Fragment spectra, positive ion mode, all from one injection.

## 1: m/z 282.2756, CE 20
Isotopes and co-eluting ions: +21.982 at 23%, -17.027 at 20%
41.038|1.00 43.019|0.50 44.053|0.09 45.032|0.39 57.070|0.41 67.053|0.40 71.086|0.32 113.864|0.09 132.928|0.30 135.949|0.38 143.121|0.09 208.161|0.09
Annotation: Ion formula probably C18H36NO+. A better scan would help confirm this. Confidence 0.87. Retention 1733 s.

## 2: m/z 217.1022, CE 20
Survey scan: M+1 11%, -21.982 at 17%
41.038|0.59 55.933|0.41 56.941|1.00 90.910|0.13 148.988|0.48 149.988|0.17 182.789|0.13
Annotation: Reads as inorganic or metal-containing ion. A better scan would help confirm this. Confidence 0.78. Retention 1736 s.

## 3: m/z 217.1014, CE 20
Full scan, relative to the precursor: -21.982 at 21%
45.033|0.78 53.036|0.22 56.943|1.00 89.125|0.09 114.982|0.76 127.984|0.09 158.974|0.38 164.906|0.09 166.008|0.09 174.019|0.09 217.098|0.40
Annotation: Reads as inorganic or metal-containing ion. A better scan would help confirm this. Confidence 0.78. Retention 1736 s.

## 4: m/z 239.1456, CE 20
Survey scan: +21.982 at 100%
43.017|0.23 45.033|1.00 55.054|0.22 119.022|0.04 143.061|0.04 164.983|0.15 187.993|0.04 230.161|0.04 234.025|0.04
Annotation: Ion C10H23O6+, likely [M+H]+ of C10H22O6; structure open. A better scan would help confirm this. Confidence 0.90. Retention 1735 s.
Chance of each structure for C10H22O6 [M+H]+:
pentaethylene glycol, OCCOCCOCCOCCOCCO: 42%
not listed: 58%

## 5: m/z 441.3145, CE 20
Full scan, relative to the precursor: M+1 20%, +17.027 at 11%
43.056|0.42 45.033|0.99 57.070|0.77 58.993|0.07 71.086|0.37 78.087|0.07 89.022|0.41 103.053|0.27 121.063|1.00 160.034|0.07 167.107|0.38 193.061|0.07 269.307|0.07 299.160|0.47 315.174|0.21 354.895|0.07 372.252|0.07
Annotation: Small ions: 57.070 C4H9+, 45.033 C2H5O+, 43.056 C3H7+. No confident formula. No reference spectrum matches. Retention 1733 s.

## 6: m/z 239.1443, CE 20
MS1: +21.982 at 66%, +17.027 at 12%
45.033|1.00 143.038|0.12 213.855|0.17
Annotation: Ion C10H23O6+, likely [M+H]+ of C10H22O6; structure open. A better scan would help confirm this. Confidence 0.89. Retention 1735 s.
Chance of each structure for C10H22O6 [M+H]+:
pentaethylene glycol, OCCOCCOCCOCCOCCO: 25%
not listed: 75%

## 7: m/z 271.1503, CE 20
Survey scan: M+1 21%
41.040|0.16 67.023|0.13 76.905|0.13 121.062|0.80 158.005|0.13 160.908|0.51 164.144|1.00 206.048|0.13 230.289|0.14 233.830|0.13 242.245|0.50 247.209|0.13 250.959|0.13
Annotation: Small ions: 164.144 C11H18N+, 41.040 C3H5+. No confident formula. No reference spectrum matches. Retention 1734 s.

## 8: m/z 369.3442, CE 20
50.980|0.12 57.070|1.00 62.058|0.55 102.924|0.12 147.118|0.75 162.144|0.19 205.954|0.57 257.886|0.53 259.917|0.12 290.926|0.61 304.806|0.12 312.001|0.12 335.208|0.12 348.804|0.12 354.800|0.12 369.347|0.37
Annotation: Small ions: 62.058 C2H8NO+, 57.070 C4H9+. No confident formula. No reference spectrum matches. Retention 1734 s.

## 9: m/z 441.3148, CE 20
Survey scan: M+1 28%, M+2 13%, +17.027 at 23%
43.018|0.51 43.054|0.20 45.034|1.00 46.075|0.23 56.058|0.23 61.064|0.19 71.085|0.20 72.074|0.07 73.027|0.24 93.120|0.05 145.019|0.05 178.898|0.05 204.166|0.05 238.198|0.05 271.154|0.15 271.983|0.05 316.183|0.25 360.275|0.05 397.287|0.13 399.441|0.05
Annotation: Small ions: 73.027 C3H5O2+, 45.034 C2H5O+, 43.018 C2H3O+. No confident formula. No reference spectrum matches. Retention 1734 s.

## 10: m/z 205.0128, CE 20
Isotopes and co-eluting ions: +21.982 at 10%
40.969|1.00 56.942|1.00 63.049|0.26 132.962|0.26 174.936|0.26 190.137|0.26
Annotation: Reads as inorganic or metal-containing ion. Confidence 0.65. Retention 1733 s.

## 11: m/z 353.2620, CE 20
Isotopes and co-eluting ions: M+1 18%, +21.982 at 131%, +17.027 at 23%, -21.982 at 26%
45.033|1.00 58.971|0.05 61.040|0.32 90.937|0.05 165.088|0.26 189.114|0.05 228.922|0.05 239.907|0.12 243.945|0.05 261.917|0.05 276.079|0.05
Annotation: Small ions: 45.033 C2H5O+. No confident formula. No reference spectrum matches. Retention 1734 s.

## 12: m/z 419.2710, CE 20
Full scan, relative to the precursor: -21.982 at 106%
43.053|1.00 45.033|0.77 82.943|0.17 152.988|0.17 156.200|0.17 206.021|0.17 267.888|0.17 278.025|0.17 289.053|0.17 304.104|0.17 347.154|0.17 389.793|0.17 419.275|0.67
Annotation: Small ions: 45.033 C2H5O+, 43.053 C3H7+. No confident formula. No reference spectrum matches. Retention 1733 s.

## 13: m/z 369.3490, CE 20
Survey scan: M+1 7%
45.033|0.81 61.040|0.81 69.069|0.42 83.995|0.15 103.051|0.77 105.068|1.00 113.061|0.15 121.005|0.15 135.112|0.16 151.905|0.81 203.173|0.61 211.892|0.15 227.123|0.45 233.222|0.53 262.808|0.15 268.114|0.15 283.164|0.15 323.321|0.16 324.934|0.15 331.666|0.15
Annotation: Small ions: 113.061 C6H9O2+, 69.069 C5H9+, 45.033 C2H5O+. Tentative formulas, best first: C22H45N2O2+, score 0.14. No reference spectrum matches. Retention 1734 s.

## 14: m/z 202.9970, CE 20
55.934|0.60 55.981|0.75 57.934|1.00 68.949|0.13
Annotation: Reads as inorganic or metal-containing ion. Confidence 0.65. Retention 1736 s.

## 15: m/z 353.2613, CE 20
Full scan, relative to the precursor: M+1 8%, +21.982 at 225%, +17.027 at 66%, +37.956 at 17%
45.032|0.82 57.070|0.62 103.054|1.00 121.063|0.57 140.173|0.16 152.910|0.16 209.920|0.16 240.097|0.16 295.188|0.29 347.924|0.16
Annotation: Small ions: 57.070 C4H9+, 45.032 C2H5O+. Tentative formulas, best first: C16H37N2O6+, score 0.08. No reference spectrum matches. Retention 1736 s.

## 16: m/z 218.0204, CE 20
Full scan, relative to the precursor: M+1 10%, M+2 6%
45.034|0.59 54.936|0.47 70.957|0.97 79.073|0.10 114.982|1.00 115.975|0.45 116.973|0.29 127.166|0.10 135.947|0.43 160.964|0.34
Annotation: Reads as inorganic or metal-containing ion. Confidence 0.65. Retention 1734 s.

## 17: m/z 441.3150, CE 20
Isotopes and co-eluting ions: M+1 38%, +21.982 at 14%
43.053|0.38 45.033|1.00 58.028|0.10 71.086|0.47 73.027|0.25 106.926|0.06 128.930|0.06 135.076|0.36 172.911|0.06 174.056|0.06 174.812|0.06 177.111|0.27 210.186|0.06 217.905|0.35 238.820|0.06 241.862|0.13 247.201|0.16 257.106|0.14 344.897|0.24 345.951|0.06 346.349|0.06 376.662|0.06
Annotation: Small ions: 71.086 C5H11+, 45.033 C2H5O+, 43.053 C3H7+. No confident formula. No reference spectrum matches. Retention 1733 s.

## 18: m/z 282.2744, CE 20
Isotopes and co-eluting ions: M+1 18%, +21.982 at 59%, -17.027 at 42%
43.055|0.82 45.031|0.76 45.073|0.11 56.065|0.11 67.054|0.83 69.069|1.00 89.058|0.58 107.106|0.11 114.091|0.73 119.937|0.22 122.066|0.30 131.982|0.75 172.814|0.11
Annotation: Ion formula probably C18H36NO+. A better scan would help confirm this. Confidence 0.88. Retention 1735 s.

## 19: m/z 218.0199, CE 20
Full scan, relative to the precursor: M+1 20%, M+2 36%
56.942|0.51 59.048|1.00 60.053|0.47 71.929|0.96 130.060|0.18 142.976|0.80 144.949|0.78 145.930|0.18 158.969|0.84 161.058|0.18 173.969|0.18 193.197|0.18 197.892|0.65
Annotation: Reads as inorganic or metal-containing ion. Confidence 0.65. Retention 1733 s.

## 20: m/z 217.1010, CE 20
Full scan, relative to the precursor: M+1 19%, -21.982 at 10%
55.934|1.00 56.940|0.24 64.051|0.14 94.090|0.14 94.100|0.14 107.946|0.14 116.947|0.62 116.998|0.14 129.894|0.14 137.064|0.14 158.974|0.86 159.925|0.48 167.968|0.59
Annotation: Reads as inorganic or metal-containing ion. A better scan would help confirm this. Confidence 0.78. Retention 1735 s.

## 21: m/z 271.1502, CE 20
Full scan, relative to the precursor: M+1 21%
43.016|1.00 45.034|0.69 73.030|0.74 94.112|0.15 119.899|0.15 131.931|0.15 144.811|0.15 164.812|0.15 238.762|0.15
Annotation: Small ions: 73.030 C3H5O2+, 45.034 C2H5O+, 43.016 C2H3O+. Tentative formulas, best first: C14H23O5+, score 0.21. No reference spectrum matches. Retention 1733 s.

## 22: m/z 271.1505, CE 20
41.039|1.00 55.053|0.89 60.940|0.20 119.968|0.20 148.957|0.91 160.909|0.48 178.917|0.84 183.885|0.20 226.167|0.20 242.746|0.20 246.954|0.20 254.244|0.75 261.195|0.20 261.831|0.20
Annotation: Small ions: 55.053 C4H7+, 41.039 C3H5+. No confident formula. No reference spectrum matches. Retention 1735 s.

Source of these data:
Source: Homo sapiens
Acquired on: Bruker TIMS tof MS
Preparation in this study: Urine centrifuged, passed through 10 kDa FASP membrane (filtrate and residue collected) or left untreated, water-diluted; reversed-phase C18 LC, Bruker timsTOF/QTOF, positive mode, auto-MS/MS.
Material: urine
Extract: FASP filtrate
This injection: sample source: Urine; chromatography: Reversed phase; Bruker Intensity Solo 1.8 C18-2 (2.1 × 100 mm 1.8 μm 90 Å); factor: Metabolite peak Area
Project: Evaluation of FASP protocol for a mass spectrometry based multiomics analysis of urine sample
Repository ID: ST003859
